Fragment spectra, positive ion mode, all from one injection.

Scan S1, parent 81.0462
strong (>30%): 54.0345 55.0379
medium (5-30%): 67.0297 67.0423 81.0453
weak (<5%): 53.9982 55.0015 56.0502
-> Likely formula C4H4N2 ([M+H]+, ion C4H5N2+). Observed at 1179 s.

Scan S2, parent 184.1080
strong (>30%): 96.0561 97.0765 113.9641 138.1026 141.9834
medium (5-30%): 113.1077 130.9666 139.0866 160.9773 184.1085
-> Likely formula C8H13N3O2 ([M+H]+, ion C8H14N3O2+). Observed at 1180 s.
Peaks:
184.1085 = precursor
139.0866 = C7H11N2O+ (CH3NO lost)
138.1026 = C7H12N3+ (CH2O2 lost)
113.1077 = C6H13N2+ (C2HNO2 lost)
97.0765 = C5H9N2+ (C3H5NO2 lost)
96.0561 = C4H6N3+ (C4H8O2 lost)

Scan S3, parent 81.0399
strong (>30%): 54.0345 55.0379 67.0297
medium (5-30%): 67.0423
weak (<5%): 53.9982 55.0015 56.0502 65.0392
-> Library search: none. No formula scored well. Observed at 1180 s.

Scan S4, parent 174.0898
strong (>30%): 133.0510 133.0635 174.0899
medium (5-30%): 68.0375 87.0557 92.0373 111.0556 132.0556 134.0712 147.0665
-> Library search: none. No formula scored well. Fragments with one fitting formula: 134.0712 C7H8N3+, 133.0510 C6H5N4+, 132.0556 C7H6N3+. Observed at 1180 s.

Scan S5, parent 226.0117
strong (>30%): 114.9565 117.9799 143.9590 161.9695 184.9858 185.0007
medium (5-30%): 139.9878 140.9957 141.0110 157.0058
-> Likely inorganic or metal-containing ion. Observed at 1180 s.

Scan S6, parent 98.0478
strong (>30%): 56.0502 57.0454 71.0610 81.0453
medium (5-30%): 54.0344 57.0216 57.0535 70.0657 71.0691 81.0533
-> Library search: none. No formula scored well. Fragments with one fitting formula: 81.0453 C4H5N2+, 57.0454 C2H5N2+, 56.0502 C3H6N+, 54.0344 C3H4N+. Observed at 1181 s.

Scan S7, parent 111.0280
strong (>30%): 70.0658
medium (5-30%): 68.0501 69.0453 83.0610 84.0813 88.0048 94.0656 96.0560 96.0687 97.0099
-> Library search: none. No formula scored well. Observed at 1181 s.

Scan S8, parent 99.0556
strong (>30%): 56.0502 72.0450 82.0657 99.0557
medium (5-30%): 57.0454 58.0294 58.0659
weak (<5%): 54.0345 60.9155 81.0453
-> Likely formula C4H6N2O ([M+H]+, ion C4H7N2O+). Observed at 1182 s.
Peaks:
99.0557 = precursor
81.0453 = C4H5N2+ (H2O lost)
72.0450 = C3H6NO+ (HCN lost)
58.0294 = C2H4NO+ (C2H3N lost)
57.0454 = C2H5N2+ (C2H2O lost)
56.0502 = C3H6N+ (HNCO lost)
54.0345 = C3H4N+ (CH3NO lost)

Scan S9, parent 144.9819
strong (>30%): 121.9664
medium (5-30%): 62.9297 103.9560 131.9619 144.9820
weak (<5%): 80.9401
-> Likely inorganic or metal-containing ion. Observed at 1182 s.

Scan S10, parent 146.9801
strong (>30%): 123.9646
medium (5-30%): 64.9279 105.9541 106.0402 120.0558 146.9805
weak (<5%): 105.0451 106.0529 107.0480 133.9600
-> Likely magnesium adduct ion: MgC2H4N2O2Cl+. Observed at 1182 s.

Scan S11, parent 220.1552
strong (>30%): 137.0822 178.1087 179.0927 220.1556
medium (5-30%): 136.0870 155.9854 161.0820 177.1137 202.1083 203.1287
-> Tentative composition C11H18N5+. Observed at 1183 s.
Peaks:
220.1556 = precursor
178.1087 = C8H12N5+ (C3H6 lost)
161.0820 = C8H9N4+ (C3H9N lost)
137.0822 = C6H9N4+ (C5H9N lost)
136.0870 = C7H10N3+ (C4H8N2 lost)

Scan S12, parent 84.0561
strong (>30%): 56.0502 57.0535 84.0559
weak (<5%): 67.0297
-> Likely formula C3H5N3 ([M+H]+, ion C3H6N3+). Observed at 1183 s.

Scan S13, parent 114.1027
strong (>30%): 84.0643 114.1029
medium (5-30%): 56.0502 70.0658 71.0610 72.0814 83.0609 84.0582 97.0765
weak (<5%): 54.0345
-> Composition C5H12N3+; not identified further. Observed at 1183 s.
Peaks:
114.1029 = precursor
97.0765 = C5H9N2+ (NH3 lost)
83.0609 = C4H7N2+ (CH5N lost)
72.0814 = C4H10N+ (CH2N2 lost)
71.0610 = C3H7N2+ (C2H5N lost)
70.0658 = C4H8N+ (CH4N2 lost)
56.0502 = C3H6N+ (C2H6N2 lost)
54.0345 = C3H4N+ (C2H8N2 lost)

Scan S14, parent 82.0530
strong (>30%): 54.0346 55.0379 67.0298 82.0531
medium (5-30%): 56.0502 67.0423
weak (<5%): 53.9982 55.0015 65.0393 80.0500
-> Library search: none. No formula scored well. Fragments with one fitting formula: 67.0298 C3H3N2+, 54.0346 C3H4N+. Observed at 1183 s.

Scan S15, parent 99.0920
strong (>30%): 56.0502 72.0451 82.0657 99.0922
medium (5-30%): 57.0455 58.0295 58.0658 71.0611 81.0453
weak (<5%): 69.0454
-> Composition C5H11N2+; not identified further. Observed at 1183 s.
Peaks:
99.0922 = precursor
82.0657 = C5H8N+ (NH3 lost)
71.0611 = C3H7N2+ (C2H4 lost)
69.0454 = C3H5N2+ (C2H6 lost)
58.0658 = C3H8N+ (C2H3N lost)
57.0455 = C2H5N2+ (C3H6 lost)
56.0502 = C3H6N+ (C2H5N lost)

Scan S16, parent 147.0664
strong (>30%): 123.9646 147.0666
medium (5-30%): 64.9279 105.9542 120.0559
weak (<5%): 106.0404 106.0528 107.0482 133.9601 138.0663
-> Composition C7H7N4+; not identified further. This scan alone may not settle the call. Much of the strong signal is not assigned to this ion. Observed at 1184 s.

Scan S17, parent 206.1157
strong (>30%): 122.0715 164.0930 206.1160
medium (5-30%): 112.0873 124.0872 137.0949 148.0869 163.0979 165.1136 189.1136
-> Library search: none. No formula scored well. Fragments with one fitting formula: 148.0869 C8H10N3+, 112.0873 C5H10N3+. Observed at 1184 s.

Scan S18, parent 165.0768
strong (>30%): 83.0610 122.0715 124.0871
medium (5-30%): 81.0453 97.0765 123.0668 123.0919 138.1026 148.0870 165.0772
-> Likely formula C7H8N4O ([M+H]+, ion C7H9N4O+). Observed at 1185 s.
Peaks:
165.0772 = precursor
123.0668 = C5H7N4+ (C2H2O lost)
122.0715 = C6H8N3+ (HNCO lost)
97.0765 = C5H9N2+ (C2N2O lost)
83.0610 = C4H7N2+ (C3H2N2O lost)
81.0453 = C4H5N2+ (C3H4N2O lost)

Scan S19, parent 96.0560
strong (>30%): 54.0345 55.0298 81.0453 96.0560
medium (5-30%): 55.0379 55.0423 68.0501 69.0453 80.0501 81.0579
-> Tentative composition C4H6N3+. Observed at 1185 s.
Chance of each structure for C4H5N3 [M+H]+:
2-aminopyrimidine, Nc1ncccn1 (0.14)
not listed (0.86)
Peaks:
96.0560 = precursor
69.0453 = C3H5N2+ (HCN lost)
55.0298 = C2H3N2+ (C2H3N lost)
54.0345 = C3H4N+ (CH2N2 lost)

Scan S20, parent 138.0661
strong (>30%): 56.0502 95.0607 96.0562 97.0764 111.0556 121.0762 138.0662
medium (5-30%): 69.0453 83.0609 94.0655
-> Composition C6H8N3O+; not identified further. Observed at 1185 s.
Peaks:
138.0662 = precursor
111.0556 = C5H7N2O+ (HCN lost)
96.0562 = C4H6N3+ (C2H2O lost)
95.0607 = C5H7N2+ (HNCO lost)
83.0609 = C4H7N2+ (C2HNO lost)
69.0453 = C3H5N2+ (C3H3NO lost)
56.0502 = C3H6N+ (C3H2N2O lost)

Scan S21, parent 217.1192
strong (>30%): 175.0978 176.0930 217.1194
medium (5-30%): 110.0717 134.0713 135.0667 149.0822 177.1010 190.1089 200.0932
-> Tentative composition C10H13N6+. Observed at 1185 s.
Peaks:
217.1194 = precursor
200.0932 = C10H10N5+ (NH3 lost)
190.1089 = C9H12N5+ (HCN lost)
177.1010 = C8H11N5+•
176.0930 = C8H10N5+ (C2H3N lost)
175.0978 = C9H11N4+ (CH2N2 lost)
149.0822 = C7H9N4+ (C3H4N2 lost)
135.0667 = C6H7N4+ (C4H6N2 lost)
134.0713 = C7H8N3+ (C3H5N3 lost)
110.0717 = C5H8N3+

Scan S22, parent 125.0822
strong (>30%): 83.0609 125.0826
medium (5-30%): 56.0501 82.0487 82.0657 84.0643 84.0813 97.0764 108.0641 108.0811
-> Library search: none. No formula scored well. Fragments with one fitting formula: 108.0811 C7H10N+, 97.0764 C5H9N2+, 84.0813 C5H10N+, 83.0609 C4H7N2+, 82.0657 C5H8N+, 56.0501 C3H6N+. Observed at 1186 s.

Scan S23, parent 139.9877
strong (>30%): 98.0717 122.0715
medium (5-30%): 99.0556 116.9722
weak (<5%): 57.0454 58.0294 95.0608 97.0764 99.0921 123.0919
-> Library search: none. No formula scored well. Observed at 1186 s.

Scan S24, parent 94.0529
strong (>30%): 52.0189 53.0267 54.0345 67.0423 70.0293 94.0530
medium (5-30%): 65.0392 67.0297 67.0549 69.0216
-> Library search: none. No formula scored well. Mass differences fit HCN to 67.0423. Fragments with one fitting formula: 67.0297 C3H3N2+, 65.0392 C5H5+, 54.0345 C3H4N+, 52.0189 C3H2N+. Observed at 1186 s.

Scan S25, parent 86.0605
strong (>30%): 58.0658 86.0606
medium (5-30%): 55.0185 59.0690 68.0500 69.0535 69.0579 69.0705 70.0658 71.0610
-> Likely formula C4H7NO ([M+H]+, ion C4H8NO+). Observed at 1186 s.
Peaks:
86.0606 = precursor
68.0500 = C4H6N+ (H2O lost)
58.0658 = C3H8N+ (CO lost)
55.0185 = C3H3O+ (CH5N lost)

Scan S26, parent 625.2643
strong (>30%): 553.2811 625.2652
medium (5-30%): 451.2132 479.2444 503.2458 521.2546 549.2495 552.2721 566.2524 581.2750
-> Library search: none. Tentative formulas, best first: C34H41O11+ (score 0.88, explains 97%). The first would be C34H40O11 as [M+H]+. Under C34H41O11+: fragments: 581.2750 C33H41O9+, 553.2811 C32H41O8+, 549.2495 C32H37O8+, 521.2546 C31H37O7+, 503.2458 C31H35O6+, 479.2444 C29H35O6+, 451.2132 C27H31O6+. Observed at 1187 s.

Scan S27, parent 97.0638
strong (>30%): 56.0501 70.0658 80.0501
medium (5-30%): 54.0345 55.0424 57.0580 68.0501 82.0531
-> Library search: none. No formula scored well. Fragments with one fitting formula: 68.0501 C4H6N+, 56.0501 C3H6N+, 54.0345 C3H4N+. Observed at 1188 s.

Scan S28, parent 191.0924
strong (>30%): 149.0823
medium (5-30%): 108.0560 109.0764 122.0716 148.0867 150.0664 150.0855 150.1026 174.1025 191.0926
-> Likely formula C9H10N4O ([M+H]+, ion C9H11N4O+). Observed at 1188 s.
Peaks:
191.0926 = precursor
150.0664 = C7H8N3O+ (C2H3N lost)
149.0823 = C7H9N4+ (C2H2O lost)
148.0867 = C8H10N3+ (HNCO lost)
122.0716 = C6H8N3+ (C3H3NO lost)
109.0764 = C6H9N2+ (C3H2N2O lost)
108.0560 = C5H6N3+ (C4H5NO lost)

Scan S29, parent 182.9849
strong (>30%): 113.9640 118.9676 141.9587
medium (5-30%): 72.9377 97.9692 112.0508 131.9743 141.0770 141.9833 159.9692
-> Likely iron adduct ion: FeC5H7N2O2+. Observed at 1188 s.

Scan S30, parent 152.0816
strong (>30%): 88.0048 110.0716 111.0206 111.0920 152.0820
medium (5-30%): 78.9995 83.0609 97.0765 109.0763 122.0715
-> Composition C7H10N3O+; not identified further. This scan alone may not settle the call. Observed at 1188 s.

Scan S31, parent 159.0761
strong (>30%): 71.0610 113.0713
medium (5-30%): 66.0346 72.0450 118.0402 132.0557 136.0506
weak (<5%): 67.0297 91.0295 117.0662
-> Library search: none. Tentative formulas, best first: C6H11N2O3+ (score 0.86, explains 76%). The first would be C6H10N2O3 as [M+H]+. Under C6H11N2O3+: assigned ions: 113.0713 C5H9N2O+, 91.0295 C5H3N2+, 72.0450 C3H6NO+, 71.0610 C3H7N2+, 66.0346 C4H4N+. Mass differences fit CH2O2 to 113.0713. Observed at 1189 s.

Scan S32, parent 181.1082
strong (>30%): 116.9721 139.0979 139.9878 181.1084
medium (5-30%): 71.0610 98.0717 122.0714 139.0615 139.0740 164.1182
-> Composition C8H13N4O+; not identified further. Another ion of the same compound would help confirm this. Observed at 1189 s.
Peaks:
181.1084 = precursor
139.0979 = C6H11N4+ (C2H2O lost)
139.0740 = C6H9N3O+•
139.0615 = C5H7N4O+ (C3H6 lost)
122.0714 = C6H8N3+ (C2H5NO lost)
98.0717 = C4H8N3+ (C4H5NO lost)
71.0610 = C3H7N2+

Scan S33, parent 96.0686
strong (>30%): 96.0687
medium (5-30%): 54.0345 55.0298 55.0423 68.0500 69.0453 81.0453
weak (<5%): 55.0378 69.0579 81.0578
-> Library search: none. No formula scored well. Mass differences fit HCN to 69.0579. Fragments with one fitting formula: 81.0453 C4H5N2+, 69.0453 C3H5N2+, 68.0500 C4H6N+, 55.0298 C2H3N2+, 54.0345 C3H4N+. Observed at 1190 s.

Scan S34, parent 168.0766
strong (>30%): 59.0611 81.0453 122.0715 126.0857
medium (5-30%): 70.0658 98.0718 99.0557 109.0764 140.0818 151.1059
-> Likely formula C7H9N3O2 ([M+H]+, ion C7H10N3O2+). Observed at 1190 s.
Chance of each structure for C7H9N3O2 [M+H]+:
2-(4-amino-2-methylpyrimidin-5-yl)acetic acid, Cc1ncc(CC(=O)O)c(N)n1 (0.17)
Spinacine, O=C(O)C1Cc2[nH]cnc2CN1 (0.05)
not listed (0.78)
Peaks:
140.0818 = C6H10N3O+ (CO lost)
122.0715 = C6H8N3+ (CH2O2 lost)
109.0764 = C6H9N2+ (CHNO2 lost)
99.0557 = C4H7N2O+ (C3H3NO lost)
98.0718 = C4H8N3+ (C3H2O2 lost)
81.0453 = C4H5N2+ (C3H5NO2 lost)
70.0658 = C4H8N+ (C3H2N2O2 lost)
59.0611 = C2H7N2+

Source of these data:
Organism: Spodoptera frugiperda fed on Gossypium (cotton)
Instrument: Q Exactive
Preparation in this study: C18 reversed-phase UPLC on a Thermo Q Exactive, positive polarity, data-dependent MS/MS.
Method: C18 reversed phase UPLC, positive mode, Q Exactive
Material: larval faeces
Data set: Massive Cotton pos gutcontent faeces
